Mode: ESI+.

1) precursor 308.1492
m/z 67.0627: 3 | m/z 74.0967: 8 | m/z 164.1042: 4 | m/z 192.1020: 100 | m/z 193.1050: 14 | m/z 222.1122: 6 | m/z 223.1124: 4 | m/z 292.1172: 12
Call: Likely formula C16H21NO5 ([M+H]+, ion C16H22NO5+). Confidence 0.89. Retention 1.5 min.
Assigned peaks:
  74.0967 = C4H12N+
  192.1020 = C11H14NO2+
  222.1122 = C12H16NO3+

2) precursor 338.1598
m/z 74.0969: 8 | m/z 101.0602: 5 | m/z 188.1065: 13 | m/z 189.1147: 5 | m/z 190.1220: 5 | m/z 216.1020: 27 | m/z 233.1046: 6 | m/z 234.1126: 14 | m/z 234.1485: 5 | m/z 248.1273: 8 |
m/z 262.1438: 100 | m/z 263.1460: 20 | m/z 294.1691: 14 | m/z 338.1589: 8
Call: Tentative composition C17H24NO6+. Confidence 0.85. Retention 1.5 min.
Assigned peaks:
  74.0969 = C4H12N+
  101.0602 = C5H9O2+
  188.1065 = C12H14NO+
  190.1220 = C12H16NO+
  216.1020 = C13H14NO2+
  234.1126 = C13H16NO3+
  234.1485 = C14H20NO2+
  262.1438 = C15H20NO3+
  338.1589 = C17H24NO6+ (precursor)

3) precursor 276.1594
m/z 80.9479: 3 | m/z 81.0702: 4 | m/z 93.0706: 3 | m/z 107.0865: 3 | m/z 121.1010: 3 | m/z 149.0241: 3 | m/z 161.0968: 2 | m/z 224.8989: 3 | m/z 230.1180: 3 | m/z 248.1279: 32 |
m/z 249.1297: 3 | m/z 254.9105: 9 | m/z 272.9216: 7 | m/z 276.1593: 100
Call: Likely formula C16H21NO3 ([M+H]+, ion C16H22NO3+). Confidence 0.89. Retention 1.6 min.
Assigned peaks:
  81.0702 = C6H9+
  93.0706 = C7H9+
  107.0865 = C8H11+
  121.1010 = C9H13+
  149.0241 = C8H5O3+
  161.0968 = C11H13O+
  230.1180 = C14H16NO2+
  248.1279 = C14H18NO3+
  276.1593 = C16H22NO3+ (precursor)

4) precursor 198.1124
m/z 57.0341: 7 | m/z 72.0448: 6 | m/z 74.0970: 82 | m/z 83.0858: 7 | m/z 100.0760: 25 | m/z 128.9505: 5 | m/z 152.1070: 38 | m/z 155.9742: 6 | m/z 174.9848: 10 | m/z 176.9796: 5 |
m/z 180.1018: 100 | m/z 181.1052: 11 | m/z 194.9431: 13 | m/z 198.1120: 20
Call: Likely formula C10H15NO3 ([M+H]+, ion C10H16NO3+). Confidence 0.86. Retention 1.7 min.
Assigned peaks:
  57.0341 = C3H5O+
  72.0448 = C3H6NO+
  74.0970 = C4H12N+
  83.0858 = C6H11+
  100.0760 = C5H10NO+
  152.1070 = C9H14NO+
  180.1018 = C10H14NO2+
  198.1120 = C10H16NO3+ (precursor)

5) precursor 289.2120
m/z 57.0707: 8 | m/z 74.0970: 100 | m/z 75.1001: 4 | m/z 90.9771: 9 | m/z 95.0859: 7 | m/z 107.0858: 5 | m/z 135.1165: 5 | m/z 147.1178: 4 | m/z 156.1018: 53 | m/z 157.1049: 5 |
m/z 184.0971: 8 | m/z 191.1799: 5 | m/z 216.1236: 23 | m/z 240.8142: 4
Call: Tentative composition C14H29N2O4+. This scan alone may not settle the call. Confidence 0.79. Retention 1.7 min.
Assigned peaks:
  57.0707 = C4H9+
  74.0970 = C4H12N+
  95.0859 = C7H11+
  107.0858 = C8H11+
  135.1165 = C10H15+
  147.1178 = C11H15+
  156.1018 = C8H14NO2+
  216.1236 = C10H18NO4+

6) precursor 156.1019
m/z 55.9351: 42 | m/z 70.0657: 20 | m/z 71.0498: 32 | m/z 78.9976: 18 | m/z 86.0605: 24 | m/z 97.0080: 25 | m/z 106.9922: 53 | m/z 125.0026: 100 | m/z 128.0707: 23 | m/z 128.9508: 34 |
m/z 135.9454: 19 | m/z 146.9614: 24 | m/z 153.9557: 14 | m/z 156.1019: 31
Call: Tentative composition C8H14NO2+. Much of the strong signal is not assigned to this ion. Retention 1.7 min.

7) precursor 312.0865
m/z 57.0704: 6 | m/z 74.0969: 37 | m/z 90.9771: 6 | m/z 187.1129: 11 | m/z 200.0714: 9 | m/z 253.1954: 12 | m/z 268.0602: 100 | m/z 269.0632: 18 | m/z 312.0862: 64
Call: Candidate ion formulas, none certain: C17H14NO5+ (62% of fragment height). Assuming C17H14NO5+: fragments: 268.0602 C15H10NO4+, 200.0714 C12H10NO2+. Retention 1.7 min.

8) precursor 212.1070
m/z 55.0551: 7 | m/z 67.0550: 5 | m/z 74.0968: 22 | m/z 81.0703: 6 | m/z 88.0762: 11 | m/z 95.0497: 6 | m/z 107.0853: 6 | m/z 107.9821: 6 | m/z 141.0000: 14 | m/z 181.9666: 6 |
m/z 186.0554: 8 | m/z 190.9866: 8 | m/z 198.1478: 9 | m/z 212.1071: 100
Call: Tentative composition C14H14NO+. Retention 1.7 min.

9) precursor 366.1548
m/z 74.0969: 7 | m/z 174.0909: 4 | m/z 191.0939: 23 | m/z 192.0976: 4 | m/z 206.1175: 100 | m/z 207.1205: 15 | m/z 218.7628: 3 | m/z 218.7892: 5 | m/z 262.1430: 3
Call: Tentative composition C18H24NO7+. Confidence 0.59. Retention 1.8 min.
Assigned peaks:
  74.0969 = C4H12N+
  191.0939 = C11H13NO2+•
  206.1175 = C12H16NO2+

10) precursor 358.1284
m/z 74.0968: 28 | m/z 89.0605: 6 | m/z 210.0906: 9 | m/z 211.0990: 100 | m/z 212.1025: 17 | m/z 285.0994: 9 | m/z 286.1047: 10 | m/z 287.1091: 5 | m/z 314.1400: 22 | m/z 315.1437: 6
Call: Candidate ion formulas, none certain: C19H20NO6+ (57% of fragment height). If right, neutral C19H19NO6, [M+H]+. Assuming C19H20NO6+: main product ions: 314.1400 C18H20NO4+, 89.0605 C4H9O2+, 74.0968 C4H12N+. Precursor loses CO2 to 314.1400. Retention 1.8 min.

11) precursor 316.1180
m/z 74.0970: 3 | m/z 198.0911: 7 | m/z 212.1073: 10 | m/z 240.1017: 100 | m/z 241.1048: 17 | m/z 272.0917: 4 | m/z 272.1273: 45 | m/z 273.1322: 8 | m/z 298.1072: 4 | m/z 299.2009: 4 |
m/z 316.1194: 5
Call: Tentative composition C17H18NO5+. Confidence 0.52. Retention 1.9 min.
Assigned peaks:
  198.0911 = C13H12NO+
  212.1073 = C14H14NO+
  240.1017 = C15H14NO2+
  316.1194 = C17H18NO5+ (precursor)

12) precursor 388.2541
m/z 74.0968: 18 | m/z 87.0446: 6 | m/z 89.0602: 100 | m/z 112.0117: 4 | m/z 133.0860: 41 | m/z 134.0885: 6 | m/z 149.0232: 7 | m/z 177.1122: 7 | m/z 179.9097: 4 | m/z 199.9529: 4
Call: Likely Octaethylene glycol, OCCOCCOCCOCCOCCOCCOCCOCCO (C16H34O9, [M+NH4]+). Likely class: Organooxygen compounds. Confidence 0.89. Retention 1.9 min.
Assigned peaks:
  87.0446 = C4H7O2+
  89.0602 = C4H9O2+ (*CCOCCO)
  133.0860 = C6H13O3+ (*CCOCCOCCO)
  149.0232 = C8H5O3+
  177.1122 = C8H17O4+ (*CCOCCOCCOCCO)
Candidates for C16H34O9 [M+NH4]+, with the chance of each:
  Octaethylene glycol, OCCOCCOCCOCCOCCOCCOCCOCCO: 0.89
  other: 0.11

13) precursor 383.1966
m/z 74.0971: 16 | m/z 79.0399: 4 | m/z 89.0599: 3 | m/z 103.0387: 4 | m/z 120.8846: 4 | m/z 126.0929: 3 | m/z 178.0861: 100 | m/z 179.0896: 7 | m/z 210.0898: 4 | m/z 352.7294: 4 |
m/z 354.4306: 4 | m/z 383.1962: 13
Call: Likely formula C22H26N2O4 ([M+H]+, ion C22H27N2O4+). Confidence 0.86. Retention 1.9 min.
Assigned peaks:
  74.0971 = C4H12N+
  178.0861 = C10H12NO2+
  383.1962 = C22H27N2O4+ (precursor)

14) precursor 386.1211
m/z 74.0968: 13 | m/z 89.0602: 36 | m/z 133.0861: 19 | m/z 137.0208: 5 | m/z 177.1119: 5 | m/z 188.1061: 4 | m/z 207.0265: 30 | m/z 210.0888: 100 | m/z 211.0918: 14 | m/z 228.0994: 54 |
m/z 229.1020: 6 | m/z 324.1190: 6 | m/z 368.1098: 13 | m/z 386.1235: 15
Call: Tentative composition C18H21NNaO7+. Confidence 0.71. Retention 1.9 min.
Assigned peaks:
  74.0968 = C4H12N+
  89.0602 = C4H9O2+
  133.0861 = C6H13O3+
  137.0208 = C5H6NaO3+
  177.1119 = C8H17O4+
  207.0265 = C8H8NaO5+
  210.0888 = C12H13NNaO+
  228.0994 = C12H15NNaO2+
  386.1235 = C18H21NNaO7+ (precursor)

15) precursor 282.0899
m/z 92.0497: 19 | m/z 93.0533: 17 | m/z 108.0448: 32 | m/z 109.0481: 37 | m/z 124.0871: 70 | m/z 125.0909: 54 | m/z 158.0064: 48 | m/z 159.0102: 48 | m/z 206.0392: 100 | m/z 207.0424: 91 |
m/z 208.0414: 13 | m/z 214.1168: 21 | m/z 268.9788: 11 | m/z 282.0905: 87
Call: Small ions: 124.0871 C6H10N3+, 108.0448 C6H6NO+, 92.0497 C6H6N+. Retention 2.0 min.

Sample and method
MS platform: Q Exactive HF
Preparation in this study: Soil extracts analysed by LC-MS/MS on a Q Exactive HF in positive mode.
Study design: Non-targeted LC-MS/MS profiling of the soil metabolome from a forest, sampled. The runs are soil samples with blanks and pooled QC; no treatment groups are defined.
Sample: run type: pooled QC
Dataset: Tuebingen Forest Soil Meta-Metabolome
